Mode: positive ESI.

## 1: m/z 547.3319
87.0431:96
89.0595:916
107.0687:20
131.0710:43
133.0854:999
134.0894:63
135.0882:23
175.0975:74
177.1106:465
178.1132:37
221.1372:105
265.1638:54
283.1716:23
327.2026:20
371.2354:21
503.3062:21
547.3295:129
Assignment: Fragments: 133.0854 C6H13O3+, 89.0595 C4H9O2+. Likely dodecaethylene glycol, OCCOCCOCCOCCOCCOCCOCCOCCOCCOCCOCCOCCO (C24H50O13, [M+H]+). Likely class: Organooxygen compounds. Estimated probability 0.71. tR 1.7 min.
Structure candidates for C24H50O13 [M+H]+, most likely first: 0.71 dodecaethylene glycol, OCCOCCOCCOCCOCCOCCOCCOCCOCCOCCOCCOCCO; 0.29 other

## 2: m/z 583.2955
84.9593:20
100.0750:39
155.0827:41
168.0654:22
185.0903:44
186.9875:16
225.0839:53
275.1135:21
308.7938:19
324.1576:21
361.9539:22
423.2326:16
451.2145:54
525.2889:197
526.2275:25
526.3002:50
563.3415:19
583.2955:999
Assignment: Fragments with one fitting formula: 168.0654 C8H10NO3+. tR 1.8 min.

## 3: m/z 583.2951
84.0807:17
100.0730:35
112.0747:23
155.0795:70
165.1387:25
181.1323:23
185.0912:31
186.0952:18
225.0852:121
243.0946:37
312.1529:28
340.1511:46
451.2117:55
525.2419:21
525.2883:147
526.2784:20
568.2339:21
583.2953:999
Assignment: Fragments with one fitting formula: 165.1387 C10H17N2+, 84.0807 C5H10N+. tR 1.7 min.

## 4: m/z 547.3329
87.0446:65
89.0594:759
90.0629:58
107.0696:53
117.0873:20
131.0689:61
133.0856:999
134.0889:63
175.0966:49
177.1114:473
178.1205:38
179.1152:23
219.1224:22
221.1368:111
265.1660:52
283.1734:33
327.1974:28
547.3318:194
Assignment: Peaks explained: 133.0856 C6H13O3+, 89.0594 C4H9O2+. Likely dodecaethylene glycol, OCCOCCOCCOCCOCCOCCOCCOCCOCCOCCOCCOCCO (C24H50O13, [M+H]+). Likely class: Organooxygen compounds. Estimated probability 0.70. tR 1.7 min.
Structure candidates for C24H50O13 [M+H]+, most likely first: 0.70 dodecaethylene glycol, OCCOCCOCCOCCOCCOCCOCCOCCOCCOCCOCCOCCO; 0.30 other

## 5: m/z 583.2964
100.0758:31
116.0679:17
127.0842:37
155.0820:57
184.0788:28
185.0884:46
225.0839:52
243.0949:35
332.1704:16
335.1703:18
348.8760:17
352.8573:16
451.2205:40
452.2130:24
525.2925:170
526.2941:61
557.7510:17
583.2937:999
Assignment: Fragments with one fitting formula: 100.0758 C5H10NO+. tR 1.8 min.

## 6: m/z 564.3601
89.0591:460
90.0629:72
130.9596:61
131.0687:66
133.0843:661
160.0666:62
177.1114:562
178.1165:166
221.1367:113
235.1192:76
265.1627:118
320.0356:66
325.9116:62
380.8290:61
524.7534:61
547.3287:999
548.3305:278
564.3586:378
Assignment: Likely dodecaethylene glycol, OCCOCCOCCOCCOCCOCCOCCOCCOCCOCCOCCOCCO (C24H50O13, [M+NH4]+). A better scan would help confirm this. Estimated probability 0.76. tR 1.6 min.
Structure candidates for C24H50O13 [M+NH4]+, most likely first: 0.76 dodecaethylene glycol, OCCOCCOCCOCCOCCOCCOCCOCCOCCOCCOCCOCCO; 0.24 other

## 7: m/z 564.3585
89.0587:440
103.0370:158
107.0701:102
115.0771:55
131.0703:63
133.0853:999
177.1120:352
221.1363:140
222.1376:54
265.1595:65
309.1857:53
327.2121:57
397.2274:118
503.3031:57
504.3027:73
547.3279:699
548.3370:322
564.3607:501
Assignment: Likely dodecaethylene glycol, OCCOCCOCCOCCOCCOCCOCCOCCOCCOCCOCCOCCO (C24H50O13, [M+NH4]+). A better scan would help confirm this. Estimated probability 0.79. tR 1.6 min.
Structure candidates for C24H50O13 [M+NH4]+, most likely first: 0.79 dodecaethylene glycol, OCCOCCOCCOCCOCCOCCOCCOCCOCCOCCOCCOCCO; 0.21 other

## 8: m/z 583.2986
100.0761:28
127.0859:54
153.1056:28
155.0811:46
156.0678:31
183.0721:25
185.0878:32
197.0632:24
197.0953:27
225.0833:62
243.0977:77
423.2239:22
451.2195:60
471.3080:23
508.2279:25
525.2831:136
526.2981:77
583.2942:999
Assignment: Fragments with one fitting formula: 155.0811 C7H11N2O2+. tR 1.7 min.

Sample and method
Organism: Homo sapiens
Mass spectrometer: maXis
Study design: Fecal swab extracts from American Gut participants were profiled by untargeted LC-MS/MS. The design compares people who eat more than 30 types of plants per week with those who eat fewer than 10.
Material: feces (swab extract)
Extract: 90% ethanol-water
Data set: AMG Veg 500 09222016
Keywords: fecal, American Gut, plant eaters
MassIVE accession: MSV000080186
